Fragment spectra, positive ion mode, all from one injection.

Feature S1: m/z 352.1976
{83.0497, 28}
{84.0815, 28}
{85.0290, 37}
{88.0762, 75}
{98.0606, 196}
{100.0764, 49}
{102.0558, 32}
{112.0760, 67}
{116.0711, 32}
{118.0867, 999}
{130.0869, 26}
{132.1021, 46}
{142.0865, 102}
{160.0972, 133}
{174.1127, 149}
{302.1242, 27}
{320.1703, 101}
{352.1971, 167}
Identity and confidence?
C15H30NO8+; most likely C15H29NO8 as [M+H]+. No structure assigned. This scan alone may not settle the call. Retention 65 s.
Fragment ions: 352.1971 = precursor; 320.1703 = C14H26NO7+ (loss of CH4O); 174.1127 = C8H16NO3+; 160.0972 = C7H14NO3+; 142.0865 = C7H12NO2+; 132.1021 = C6H14NO2+; 118.0867 = C5H12NO2+; 112.0760 = C6H10NO+; 100.0764 = C5H10NO+; 98.0606 = C5H8NO+; 88.0762 = C4H10NO+

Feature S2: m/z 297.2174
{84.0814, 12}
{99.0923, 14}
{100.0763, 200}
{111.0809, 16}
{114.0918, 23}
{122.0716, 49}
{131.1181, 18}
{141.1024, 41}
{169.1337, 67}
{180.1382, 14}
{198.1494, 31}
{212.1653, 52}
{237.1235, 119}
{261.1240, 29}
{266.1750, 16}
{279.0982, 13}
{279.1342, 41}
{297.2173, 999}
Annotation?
Low-mass fragments fit 99.0923 C5H11N2+, 84.0814 C5H10N+. Formula: undetermined. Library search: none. Retention 54 s.

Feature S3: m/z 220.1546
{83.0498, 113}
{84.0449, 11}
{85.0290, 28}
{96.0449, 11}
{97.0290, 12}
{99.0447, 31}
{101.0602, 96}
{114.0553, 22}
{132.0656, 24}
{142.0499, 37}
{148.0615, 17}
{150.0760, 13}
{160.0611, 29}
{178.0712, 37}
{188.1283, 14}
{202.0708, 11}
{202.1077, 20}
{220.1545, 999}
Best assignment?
Best ion formula, uncertain: C10H22NO4+. Retention 38 s.
Fragment ions: 220.1545 = precursor; 188.1283 = C9H18NO3+ (loss of CH4O); 150.0760 = C5H12NO4+ (loss of C5H10); 148.0615 = C5H10NO4+ (loss of C5H12); 132.0656 = C5H10NO3+ (loss of C5H12O); 114.0553 = C5H8NO2+; 101.0602 = C5H9O2+; 99.0447 = C5H7O2+; 97.0290 = C5H5O2+; 96.0449 = C5H6NO+; 85.0290 = C4H5O2+; 84.0449 = C4H6NO+; 83.0498 = C5H7O+

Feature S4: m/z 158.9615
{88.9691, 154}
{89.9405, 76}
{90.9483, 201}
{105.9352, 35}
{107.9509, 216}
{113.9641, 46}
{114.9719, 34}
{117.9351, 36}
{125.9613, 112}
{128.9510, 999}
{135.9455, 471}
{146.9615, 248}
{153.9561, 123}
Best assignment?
Reads as inorganic or metal-containing ion. Retention 19 s.

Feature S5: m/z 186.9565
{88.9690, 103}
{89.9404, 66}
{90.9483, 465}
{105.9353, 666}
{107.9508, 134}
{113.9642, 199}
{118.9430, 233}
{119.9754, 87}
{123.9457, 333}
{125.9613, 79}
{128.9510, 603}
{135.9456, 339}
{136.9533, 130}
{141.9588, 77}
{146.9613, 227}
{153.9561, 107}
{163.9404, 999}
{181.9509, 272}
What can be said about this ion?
Reads as inorganic or metal-containing ion. Retention 25 s.

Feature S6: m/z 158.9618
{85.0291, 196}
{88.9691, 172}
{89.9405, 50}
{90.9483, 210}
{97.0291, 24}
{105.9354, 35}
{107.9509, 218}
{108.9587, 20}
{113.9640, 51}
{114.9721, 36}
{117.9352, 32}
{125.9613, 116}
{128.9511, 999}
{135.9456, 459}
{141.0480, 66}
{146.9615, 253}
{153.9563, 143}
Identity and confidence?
Reads as inorganic or metal-containing ion. Retention 44 s.

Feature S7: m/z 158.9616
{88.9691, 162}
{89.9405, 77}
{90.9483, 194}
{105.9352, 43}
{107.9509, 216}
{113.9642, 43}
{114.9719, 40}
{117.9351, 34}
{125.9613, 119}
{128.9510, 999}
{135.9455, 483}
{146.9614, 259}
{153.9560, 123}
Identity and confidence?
Reads as inorganic or metal-containing ion. Retention 29 s.

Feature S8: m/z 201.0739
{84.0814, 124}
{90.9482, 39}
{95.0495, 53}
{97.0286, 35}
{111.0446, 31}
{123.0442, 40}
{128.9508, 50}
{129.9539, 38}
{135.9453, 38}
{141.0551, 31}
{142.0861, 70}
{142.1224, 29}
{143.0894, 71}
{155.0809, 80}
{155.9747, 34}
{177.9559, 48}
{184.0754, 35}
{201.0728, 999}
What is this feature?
Reads as inorganic or metal-containing ion. This scan alone may not settle the call. Retention 60 s.

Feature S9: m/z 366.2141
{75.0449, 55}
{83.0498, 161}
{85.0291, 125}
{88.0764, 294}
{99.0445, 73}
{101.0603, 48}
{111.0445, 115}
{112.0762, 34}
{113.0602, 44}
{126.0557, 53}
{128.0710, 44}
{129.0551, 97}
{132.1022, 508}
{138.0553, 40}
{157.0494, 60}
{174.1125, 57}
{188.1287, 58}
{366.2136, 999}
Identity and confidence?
Best ion formula, uncertain: C16H32NO8+. Retention 60 s.
Fragment ions: 366.2136 = precursor; 188.1287 = C9H18NO3+; 174.1125 = C8H16NO3+; 157.0494 = C7H9O4+; 138.0553 = C7H8NO2+; 132.1022 = C6H14NO2+; 129.0551 = C6H9O3+; 128.0710 = C6H10NO2+; 126.0557 = C6H8NO2+; 113.0602 = C6H9O2+; 112.0762 = C6H10NO+; 111.0445 = C6H7O2+; 101.0603 = C5H9O2+; 99.0445 = C5H7O2+; 88.0764 = C4H10NO+; 85.0291 = C4H5O2+; 83.0498 = C5H7O+; 75.0449 = C3H7O2+

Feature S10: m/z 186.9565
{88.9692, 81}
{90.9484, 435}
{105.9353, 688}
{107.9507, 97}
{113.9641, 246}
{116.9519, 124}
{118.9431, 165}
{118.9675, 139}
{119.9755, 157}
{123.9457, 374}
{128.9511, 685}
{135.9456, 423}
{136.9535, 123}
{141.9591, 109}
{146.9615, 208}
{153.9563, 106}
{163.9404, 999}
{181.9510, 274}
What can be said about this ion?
Reads as inorganic or metal-containing ion. Retention 30 s.

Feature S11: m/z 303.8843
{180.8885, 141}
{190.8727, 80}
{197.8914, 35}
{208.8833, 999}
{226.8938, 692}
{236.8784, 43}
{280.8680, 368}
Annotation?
Reads as inorganic or metal-containing ion. Retention 20 s.

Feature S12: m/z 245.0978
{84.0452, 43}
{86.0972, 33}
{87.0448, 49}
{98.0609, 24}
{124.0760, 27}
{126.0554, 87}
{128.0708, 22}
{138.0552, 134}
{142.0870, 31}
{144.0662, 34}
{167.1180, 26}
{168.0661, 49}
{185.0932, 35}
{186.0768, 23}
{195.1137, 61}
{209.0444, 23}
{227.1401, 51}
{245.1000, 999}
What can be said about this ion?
Low-mass fragments fit 144.0662 C6H10NO3+, 87.0448 C4H7O2+, 86.0972 C5H12N+, 84.0452 C4H6NO+. Commonly read as 86.0972 (leucine or isoleucine immonium), 84.0452 (glutamate or glutamine fragment), though other structures fit. Formula: undetermined. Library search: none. Retention 53 s.

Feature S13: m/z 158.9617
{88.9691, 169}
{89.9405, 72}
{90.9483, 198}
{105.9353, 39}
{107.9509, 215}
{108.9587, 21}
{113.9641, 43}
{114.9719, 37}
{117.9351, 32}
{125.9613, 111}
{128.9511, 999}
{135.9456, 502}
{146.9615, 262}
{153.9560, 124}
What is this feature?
Reads as inorganic or metal-containing ion. Retention 66 s.

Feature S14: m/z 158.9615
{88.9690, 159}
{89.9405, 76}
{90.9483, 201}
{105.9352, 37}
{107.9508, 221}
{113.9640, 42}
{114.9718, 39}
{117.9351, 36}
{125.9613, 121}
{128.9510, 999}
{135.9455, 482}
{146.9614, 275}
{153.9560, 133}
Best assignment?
Reads as inorganic or metal-containing ion. Retention 24 s.

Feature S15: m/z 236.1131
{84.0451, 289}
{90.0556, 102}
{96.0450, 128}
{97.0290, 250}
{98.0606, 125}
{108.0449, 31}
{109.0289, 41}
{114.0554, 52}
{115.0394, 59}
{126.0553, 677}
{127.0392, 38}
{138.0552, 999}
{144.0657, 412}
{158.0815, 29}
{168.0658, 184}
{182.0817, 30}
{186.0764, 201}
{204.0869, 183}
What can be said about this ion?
Likely Methyl 2-acetamido-2-deoxy-glucopyranoside, COC1OC(CO)C(O)C(O)C1NC(C)=O or a close isomer (C9H17NO6, [M+H]+). Class: Organooxygen compounds. Retention 45 s.
Fragment ions: 204.0869 = C8H14NO5+ (loss of CH4O); 186.0764 = C8H12NO4+ (loss of CH6O2); 168.0658 = C8H10NO3+ (loss of CH8O3); 144.0657 = C6H10NO3+ (loss of C3H8O3); 138.0552 = C7H8NO2+ (loss of C2H10O4); 126.0553 = C6H8NO2+; 115.0394 = C5H7O3+; 114.0554 = C5H8NO2+; 109.0289 = C6H5O2+; 98.0606 = C5H8NO+; 97.0290 = C5H5O2+; 96.0450 = C5H6NO+; 90.0556 = C3H8NO2+; 84.0451 = C4H6NO+

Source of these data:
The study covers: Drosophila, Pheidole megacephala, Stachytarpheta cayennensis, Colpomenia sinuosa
Acquired on: Q Exactive
Method: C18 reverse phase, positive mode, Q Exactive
Extract: methanol (100%)
Material: seawater dissolved organic matter
Latitude and longitude as deposited: 21.64 N, 158.06 W
Project: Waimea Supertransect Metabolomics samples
